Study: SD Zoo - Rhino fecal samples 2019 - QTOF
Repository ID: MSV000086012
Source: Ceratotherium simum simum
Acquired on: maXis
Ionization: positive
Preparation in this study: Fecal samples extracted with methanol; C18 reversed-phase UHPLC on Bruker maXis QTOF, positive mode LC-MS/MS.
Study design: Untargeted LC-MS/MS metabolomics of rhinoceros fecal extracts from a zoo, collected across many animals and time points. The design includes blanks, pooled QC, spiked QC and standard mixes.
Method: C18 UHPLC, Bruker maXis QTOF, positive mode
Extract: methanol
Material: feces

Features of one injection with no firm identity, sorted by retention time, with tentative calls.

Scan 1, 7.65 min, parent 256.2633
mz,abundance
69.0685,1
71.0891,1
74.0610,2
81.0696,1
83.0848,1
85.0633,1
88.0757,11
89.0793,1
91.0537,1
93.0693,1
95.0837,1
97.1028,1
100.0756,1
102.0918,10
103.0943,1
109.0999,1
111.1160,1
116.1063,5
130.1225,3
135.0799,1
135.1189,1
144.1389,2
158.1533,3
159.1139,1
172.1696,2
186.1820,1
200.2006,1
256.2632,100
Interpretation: [M+H]+ of C16H33NO; probably amylamine-C11:0, CCCCCCCCCCC(=O)NCCCCC or a near isomer. Class: Fatty Acyls. (p = 0.72).
Assigned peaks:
74.0610: C3H8NO+
81.0696: C6H9+
83.0848: C6H11+
88.0757: C4H10NO+
93.0693: C7H9+
100.0756: C5H10NO+
102.0918: C5H12NO+
111.1160: C8H15+
116.1063: C6H14NO+
130.1225: C7H16NO+
144.1389: C8H18NO+
158.1533: C9H20NO+ loss of C7H14
172.1696: C10H22NO+ loss of C6H12
200.2006: C12H26NO+ loss of C4H8
256.2632: C16H34NO+ (precursor)

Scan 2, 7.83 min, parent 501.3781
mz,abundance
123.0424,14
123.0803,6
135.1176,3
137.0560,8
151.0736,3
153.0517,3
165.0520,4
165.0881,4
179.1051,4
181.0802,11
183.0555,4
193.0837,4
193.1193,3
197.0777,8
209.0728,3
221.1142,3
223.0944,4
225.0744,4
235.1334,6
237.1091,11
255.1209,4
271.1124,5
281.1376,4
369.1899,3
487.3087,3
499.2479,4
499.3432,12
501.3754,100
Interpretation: Small ions: 123.0803 C8H11O+.

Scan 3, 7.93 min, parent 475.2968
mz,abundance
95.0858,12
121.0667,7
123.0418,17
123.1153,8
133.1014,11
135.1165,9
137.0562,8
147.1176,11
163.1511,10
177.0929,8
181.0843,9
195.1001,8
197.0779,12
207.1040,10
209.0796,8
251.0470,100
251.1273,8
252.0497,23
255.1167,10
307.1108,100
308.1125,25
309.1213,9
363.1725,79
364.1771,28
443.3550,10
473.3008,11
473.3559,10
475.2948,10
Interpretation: Ion C28H44O4P+, likely [M+H]+ of C28H43O4P; structure open.

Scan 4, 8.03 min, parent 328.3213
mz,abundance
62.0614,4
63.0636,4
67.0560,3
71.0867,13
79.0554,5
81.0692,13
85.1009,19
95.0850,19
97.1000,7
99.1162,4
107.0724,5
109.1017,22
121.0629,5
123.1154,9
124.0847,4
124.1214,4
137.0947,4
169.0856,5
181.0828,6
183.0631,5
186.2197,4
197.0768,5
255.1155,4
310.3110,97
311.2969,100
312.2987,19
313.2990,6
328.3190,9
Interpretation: Composition C20H42NO2+; not identified further. (p = 1.00).
Assigned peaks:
81.0692: C6H9+
85.1009: C6H13+
95.0850: C7H11+
99.1162: C7H15+
109.1017: C8H13+
310.3110: C20H40NO+ loss of H2O
328.3190: C20H42NO2+ (precursor)

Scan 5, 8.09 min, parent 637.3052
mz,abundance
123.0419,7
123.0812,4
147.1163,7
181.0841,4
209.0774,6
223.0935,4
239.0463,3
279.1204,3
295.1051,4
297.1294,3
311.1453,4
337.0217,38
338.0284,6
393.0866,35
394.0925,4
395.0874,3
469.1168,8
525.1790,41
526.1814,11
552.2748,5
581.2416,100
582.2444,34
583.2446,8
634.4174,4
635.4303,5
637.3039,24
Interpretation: Ion formula probably C33H51O8P2+. (p = 0.58).
Assigned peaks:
147.1163: C11H15+
393.0866: C15H23O8P2+
469.1168: C21H27O8P2+
525.1790: C25H35O8P2+
581.2416: C29H43O8P2+ loss of C4H8
637.3039: C33H51O8P2+ (precursor)
Candidates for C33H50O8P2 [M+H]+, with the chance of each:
CC(C)(C)c1ccc(OP2(=O)OCC3(CO2)COP(=O)(Oc2ccc(C(C)(C)C)cc2C(C)(C)C)OC3)c(C(C)(C)C)c1 (0.47)
other (0.53)

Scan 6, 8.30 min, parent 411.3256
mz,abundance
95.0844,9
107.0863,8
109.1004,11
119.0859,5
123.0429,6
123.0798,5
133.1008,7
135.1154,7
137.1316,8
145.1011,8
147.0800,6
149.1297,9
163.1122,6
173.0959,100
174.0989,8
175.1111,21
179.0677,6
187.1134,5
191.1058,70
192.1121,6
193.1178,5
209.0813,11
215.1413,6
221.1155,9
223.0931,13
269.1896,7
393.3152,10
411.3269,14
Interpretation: Ion C28H43O2+, likely [M+H]+ of C28H42O2; structure open. Class: Steroids and steroid derivatives. (p = 0.80).
Assigned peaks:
107.0863: C8H11+
109.1004: C8H13+
119.0859: C9H11+
123.0798: C8H11O+
133.1008: C10H13+
137.1316: C10H17+
145.1011: C11H13+
147.0800: C10H11O+
163.1122: C11H15O+
173.0959: C12H13O+
175.1111: C12H15O+
191.1058: C12H15O2+
269.1896: C19H25O+
393.3152: C28H41O+ loss of H2O
411.3269: C28H43O2+ (precursor)
Candidates, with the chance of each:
C=C(CCC(C)C1CCC2C3=C(CCC21C)C1(C)CCC(O)CC1=CC3=O)C(C)C as [M+H]+ (in silico) (0.13)
Ergosterol peroxide, CC(C)C(C)C=CC(C)C1CCC2C1(C)CCC1C23C=CC2(CC(O)CCC12C)OO3 as [M+H-H2O]+ (0.07)
other (0.80)

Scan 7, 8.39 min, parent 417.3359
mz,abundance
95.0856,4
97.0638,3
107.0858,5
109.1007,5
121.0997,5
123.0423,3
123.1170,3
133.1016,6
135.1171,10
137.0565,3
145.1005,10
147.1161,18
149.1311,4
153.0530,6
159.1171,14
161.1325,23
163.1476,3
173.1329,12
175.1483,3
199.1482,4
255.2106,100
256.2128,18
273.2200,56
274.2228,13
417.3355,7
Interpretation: Tentatively Tigogenin, CC1CCC2(OC1)OC1CC3C4CCC5CC(O)CCC5(C)C4CCC3(C)C1C2C (C27H44O3, [M+H]+). (p = 0.56).
Assigned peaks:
107.0858: C8H11+
109.1007: C8H13+
133.1016: C10H13+
135.1171: C10H15+
145.1005: C11H13+
147.1161: C11H15+
159.1171: C12H15+
161.1325: C12H17+
173.1329: C13H17+
199.1482: C15H19+
255.2106: C19H27+
417.3355: C27H45O3+ (precursor)
Candidates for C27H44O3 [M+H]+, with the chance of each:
Tigogenin, CC1CCC2(OC1)OC1CC3C4CCC5CC(O)CCC5(C)C4CCC3(C)C1C2C (0.56)
CC1CCC2(OC1)OC1CC3C4CCC5CCC(O)CC5(C)C4CCC3(C)C1C2C (0.09)
CC1=C(CCC(C)CO)OC2CC3C4CCC5CC(O)CCC5(C)C4CCC3(C)C12 (0.03)
other (0.32)

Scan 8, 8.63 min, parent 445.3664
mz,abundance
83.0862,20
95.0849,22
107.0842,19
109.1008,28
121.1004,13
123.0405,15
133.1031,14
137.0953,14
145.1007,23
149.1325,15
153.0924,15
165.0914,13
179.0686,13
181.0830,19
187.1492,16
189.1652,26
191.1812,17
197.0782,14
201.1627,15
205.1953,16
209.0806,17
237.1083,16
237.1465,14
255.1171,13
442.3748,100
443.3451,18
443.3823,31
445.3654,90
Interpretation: Ion formula probably C29H49O3+. This scan alone may not settle the call.

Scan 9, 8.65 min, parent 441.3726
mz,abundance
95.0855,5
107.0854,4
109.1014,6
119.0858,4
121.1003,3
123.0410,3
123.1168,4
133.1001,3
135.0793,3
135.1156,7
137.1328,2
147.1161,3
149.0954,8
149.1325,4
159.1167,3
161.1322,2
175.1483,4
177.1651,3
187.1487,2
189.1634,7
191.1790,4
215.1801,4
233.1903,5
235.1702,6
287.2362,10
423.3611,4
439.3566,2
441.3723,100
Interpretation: [M+H]+ of C30H48O2, probably 11-oxo-alpha-amyrin, CC1CCC2(C)CCC3(C)C(=CC(=O)C4C5(C)CCC(O)C(C)(C)C5CCC43C)C2C1C. Class: Prenol lipids. (p = 0.71).
Assigned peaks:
95.0855: C7H11+
107.0854: C8H11+
109.1014: C8H13+
119.0858: C9H11+
121.1003: C9H13+
123.1168: C9H15+
137.1328: C10H17+
147.1161: C11H15+
149.0954: C10H13O+
149.1325: C11H17+
159.1167: C12H15+
161.1322: C12H17+
175.1483: C13H19+
187.1487: C14H19+
189.1634: C14H21+
191.1790: C14H23+
215.1801: C16H23+
233.1903: C16H25O+
235.1702: C15H23O2+
287.2362: C20H31O+
423.3611: C30H47O+ loss of H2O
441.3723: C30H49O2+ (precursor)
Candidates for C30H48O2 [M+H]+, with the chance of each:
11-oxo-alpha-amyrin, CC1CCC2(C)CCC3(C)C(=CC(=O)C4C5(C)CCC(O)C(C)(C)C5CCC43C)C2C1C (0.71)
11-oxo-beta-amyrin, CC1(C)CCC2(C)CCC3(C)C(=CC(=O)C4C5(C)CCC(O)C(C)(C)C5CCC43C)C2C1 (0.16)
other (0.13)

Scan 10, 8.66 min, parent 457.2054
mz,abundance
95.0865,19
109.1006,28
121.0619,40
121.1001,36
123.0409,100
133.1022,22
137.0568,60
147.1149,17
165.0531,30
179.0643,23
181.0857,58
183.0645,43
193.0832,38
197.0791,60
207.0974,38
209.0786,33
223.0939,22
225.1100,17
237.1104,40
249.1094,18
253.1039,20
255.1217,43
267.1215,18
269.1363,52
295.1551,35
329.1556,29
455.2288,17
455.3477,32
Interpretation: Ion C20H34NaO10+, likely [M+Na]+ of C20H34O10; structure open. This scan alone may not settle the call. (p = 0.74).
Assigned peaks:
95.0865: C7H11+
109.1006: C8H13+
225.1100: C10H18NaO4+
249.1094: C12H18NaO4+
253.1039: C11H18NaO5+
269.1363: C12H22NaO5+

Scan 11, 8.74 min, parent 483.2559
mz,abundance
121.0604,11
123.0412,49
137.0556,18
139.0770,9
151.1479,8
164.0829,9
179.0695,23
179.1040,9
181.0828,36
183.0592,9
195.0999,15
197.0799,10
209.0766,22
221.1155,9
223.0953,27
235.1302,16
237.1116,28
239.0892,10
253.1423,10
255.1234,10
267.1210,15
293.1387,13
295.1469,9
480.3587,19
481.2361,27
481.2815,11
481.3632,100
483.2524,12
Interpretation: Small ions: 151.1479 C11H19+.

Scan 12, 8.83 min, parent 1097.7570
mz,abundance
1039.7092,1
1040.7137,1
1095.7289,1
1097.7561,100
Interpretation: Composition C57H102N8NaO11+; not identified further. Another ion of the same compound would help confirm this.

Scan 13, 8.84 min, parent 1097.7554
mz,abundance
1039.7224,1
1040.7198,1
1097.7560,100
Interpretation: Composition C57H102N8NaO11+; not identified further. Another ion of the same compound would help confirm this.

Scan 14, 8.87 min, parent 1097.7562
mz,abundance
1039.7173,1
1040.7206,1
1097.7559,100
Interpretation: Composition C57H102N8NaO11+; not identified further. Another ion of the same compound would help confirm this.

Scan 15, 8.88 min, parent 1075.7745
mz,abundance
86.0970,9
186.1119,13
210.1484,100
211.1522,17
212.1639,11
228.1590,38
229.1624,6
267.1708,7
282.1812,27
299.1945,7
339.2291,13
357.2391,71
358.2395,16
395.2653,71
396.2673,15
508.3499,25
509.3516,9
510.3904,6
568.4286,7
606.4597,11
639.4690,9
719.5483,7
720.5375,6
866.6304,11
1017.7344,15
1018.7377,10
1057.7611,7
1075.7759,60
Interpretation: [M+H]+ of C57H102N8O11; probably CCC(C)CC(C)CC(C)CC1NC(=O)C(C(C)C)N(C)C(=O)C(C(C)CC)OC(=O)C(C(C)(C)O)N(C)C(=O)C(CC(C)C)NC(=O)C(C(C)C)N(C)C(=O)C(C(C)CC)NC(=O)C2CCCN2C(=O)CN(C)C1=O or a near isomer. (p = 0.74).
Assigned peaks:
86.0970: C5H12N+
186.1119: C9H16NO3+
210.1484: C12H20NO2+
212.1639: C12H22NO2+
228.1590: C12H22NO3+
267.1708: C14H23N2O3+
282.1812: C14H24N3O3+
299.1945: C11H23N8O2+
339.2291: C19H27N6+
508.3499: C26H46N5O5+
1017.7344: C54H97N8O10+ loss of C3H6O
1018.7377: C56H100N5O11+ loss of CH3N3
1057.7611: C57H101N8O10+ loss of H2O
1075.7759: C57H103N8O11+ (precursor)
Candidates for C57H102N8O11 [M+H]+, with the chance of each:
CCC(C)CC(C)CC(C)CC1NC(=O)C(C(C)C)N(C)C(=O)C(C(C)CC)OC(=O)C(C(C)(C)O)N(C)C(=O)C(CC(C)C)NC(=O)C(C(C)C)N(C)C(=O)C(C(C)CC)NC(=O)C2CCCN2C(=O)CN(C)C1=O (0.74)
other (0.26)

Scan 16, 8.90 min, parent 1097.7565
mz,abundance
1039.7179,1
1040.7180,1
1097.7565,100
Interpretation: Composition C57H102N8NaO11+; not identified further. Another ion of the same compound would help confirm this.

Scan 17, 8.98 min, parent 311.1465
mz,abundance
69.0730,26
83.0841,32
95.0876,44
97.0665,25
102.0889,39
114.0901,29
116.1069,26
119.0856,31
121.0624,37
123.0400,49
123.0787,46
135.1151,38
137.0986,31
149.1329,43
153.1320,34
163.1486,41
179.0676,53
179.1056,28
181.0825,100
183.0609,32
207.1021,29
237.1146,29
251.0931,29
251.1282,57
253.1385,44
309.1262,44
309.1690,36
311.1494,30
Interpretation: Ion formula probably C14H24NaO6+.

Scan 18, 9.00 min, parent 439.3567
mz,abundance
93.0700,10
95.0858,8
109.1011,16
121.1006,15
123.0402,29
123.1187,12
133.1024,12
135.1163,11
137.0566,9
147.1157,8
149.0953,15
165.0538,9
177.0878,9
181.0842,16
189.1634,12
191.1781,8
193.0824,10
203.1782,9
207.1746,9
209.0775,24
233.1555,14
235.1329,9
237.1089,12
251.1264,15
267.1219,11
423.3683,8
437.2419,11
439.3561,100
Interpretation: Ion formula probably C30H47O2+.

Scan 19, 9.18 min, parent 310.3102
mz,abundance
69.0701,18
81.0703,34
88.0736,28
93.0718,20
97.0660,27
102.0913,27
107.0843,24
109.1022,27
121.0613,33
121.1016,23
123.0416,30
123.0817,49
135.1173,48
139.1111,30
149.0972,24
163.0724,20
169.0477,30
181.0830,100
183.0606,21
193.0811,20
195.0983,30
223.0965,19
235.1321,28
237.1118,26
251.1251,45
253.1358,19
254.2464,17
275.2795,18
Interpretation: Ion formula probably C20H40NO+. This scan alone may not settle the call. Much of the strong signal is not assigned to this ion.
